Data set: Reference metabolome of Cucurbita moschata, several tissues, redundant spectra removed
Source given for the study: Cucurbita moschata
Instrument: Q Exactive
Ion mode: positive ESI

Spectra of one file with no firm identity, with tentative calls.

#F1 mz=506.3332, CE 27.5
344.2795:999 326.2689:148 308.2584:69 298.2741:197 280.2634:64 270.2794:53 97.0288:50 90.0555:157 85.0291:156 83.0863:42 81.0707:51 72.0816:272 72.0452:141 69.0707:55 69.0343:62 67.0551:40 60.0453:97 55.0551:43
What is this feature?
Fragments with one fitting formula: 90.0555 C3H8NO2+, 85.0291 C4H5O2+. Tentative formulas, best first: C25H48NO9+ (58% of fragment height).

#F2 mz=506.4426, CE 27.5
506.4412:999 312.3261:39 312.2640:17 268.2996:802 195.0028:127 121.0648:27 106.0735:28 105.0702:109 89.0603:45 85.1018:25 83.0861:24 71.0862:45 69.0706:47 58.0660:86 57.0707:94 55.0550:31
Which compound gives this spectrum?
Fragments with one fitting formula: 105.0702 C8H9+, 89.0603 C4H9O2+, 71.0862 C5H11+.

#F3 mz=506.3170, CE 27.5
462.2253:84 344.2062:118 252.1598:89[C14H22NO3+] 251.0914:630[C13H15O5+] 184.0970:104[C9H14NO3+] 175.0391:140[C10H7O3+] 162.0219:121 133.0860:162[C6H13O3+] 131.0703:114[C6H11O3+] 119.0495:88[C8H7O+] 113.0600:182[C6H9O2+] 107.0495:982[C7H7O+] 91.0547:136[C7H7+] 89.0603:266[C4H9O2+] 87.0446:999[C4H7O2+] 86.0970:84 84.0451:173 70.0659:168
Annotation?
Best ion formula, uncertain: C21H48NO12+. (p = 0.58).
Candidates for C21H44O12 [M+NH4]+, with the chance of each: OCCOCCOCC(COCCOCCO)(COCCOCCO)COCCOCCO 0.43 | not listed 0.57

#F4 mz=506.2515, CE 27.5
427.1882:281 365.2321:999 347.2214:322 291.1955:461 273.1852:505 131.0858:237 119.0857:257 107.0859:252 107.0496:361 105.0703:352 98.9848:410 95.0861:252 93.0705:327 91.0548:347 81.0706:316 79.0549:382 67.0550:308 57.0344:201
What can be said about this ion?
Tentative formulas, best first: C23H41NO9P+ (83% of fragment height); C28H37NNaO6+ (83% of fragment height). The first would be C23H40NO9P as [M+H]+. Assuming C23H41NO9P+: fragments: 427.1882 C21H32O7P+, 365.2321 C21H33O5+, 291.1955 C18H27O3+, 273.1852 C18H25O2+, 131.0858 C10H11+, 119.0857 C9H11+, 107.0859 C8H11+, 107.0496 C7H7O+, 105.0703 C8H9+, 98.9848 H4O4P+, 95.0861 C7H11+, 93.0705 C7H9+, 91.0548 C7H7+, 81.0706 C6H9+, 79.0549 C6H7+, 67.0550 C5H7+, 57.0344 C3H5O+.

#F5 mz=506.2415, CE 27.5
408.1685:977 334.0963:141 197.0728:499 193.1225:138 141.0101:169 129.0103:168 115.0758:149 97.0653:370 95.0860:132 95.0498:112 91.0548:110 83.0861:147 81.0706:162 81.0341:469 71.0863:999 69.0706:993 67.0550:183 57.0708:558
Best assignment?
Fragments with one fitting formula: 115.0758 C6H11O2+, 97.0653 C6H9O+, 95.0860 C7H11+, 95.0498 C6H7O+, 91.0548 C7H7+, 83.0861 C6H11+, 81.0706 C6H9+, 81.0341 C5H5O+.

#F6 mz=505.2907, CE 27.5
261.2215:174[C18H29O+] 133.1015:189[C10H13+] 119.0859:228[C9H11+] 113.0349:999[C4H5N2O2+] 109.1014:281[C8H13+] 107.0857:247[C8H11+] 105.0702:242[C8H9+] 97.0289:444[C5H5O2+] 95.0860:381[C7H11+] 93.0704:389[C7H9+] 91.0547:270[C7H7+] 83.0865:175[C6H11+] 81.0705:525[C6H9+] 81.0342:325[C5H5O+] 79.0550:301[C6H7+] 67.0551:705[C5H7+] 57.0708:178[C4H9+] 55.0551:183[C4H7+]
What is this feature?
[M+H]+ of C27H40N2O7; a weak lead is CCC=CCC=CCC=CCCCCCCCC(=O)OCC1OC(n2ccc(=O)[nH]c2=O)C(O)C1O or something close to it. Likely class: Pyrimidine nucleosides. (p = 0.51).
Candidates for C27H40N2O7 [M+H]+, with the chance of each: CCC=CCC=CCC=CCCCCCCCC(=O)OCC1OC(n2ccc(=O)[nH]c2=O)C(O)C1O 0.22 | not listed 0.78

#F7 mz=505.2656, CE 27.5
263.1391:495[C14H19N2O3+] 129.1026:22 120.0812:27 107.0496:23 86.0970:340[C5H12N+] 84.0815:35 72.0814:28 70.0659:999[C4H8N+] 69.0707:35
Identity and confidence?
Best ion formula, uncertain: C25H37N4O7+. The call may need more than this one scan. (p = 0.78)

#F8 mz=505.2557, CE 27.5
333.2422:999 259.2059:159[C18H27O+] 241.1949:323[C18H25+] 161.1325:131[C12H17+] 147.1168:133[C11H15+] 133.1013:189[C10H13+] 131.0857:145[C10H11+] 119.0857:261[C9H11+] 107.0860:197[C8H11+] 105.0702:255[C8H9+] 98.9847:279[H4O4P+] 95.0860:218[C7H11+] 93.0704:290[C7H9+] 91.0547:227[C7H7+] 81.0705:247[C6H9+] 79.0549:204[C6H7+] 67.0550:242[C5H7+] 57.0343:158[C3H5O+]
Annotation?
Ion formula C24H42O9P+; adduct and structure open. Likely class: Glycerophospholipids. (p = 0.99)
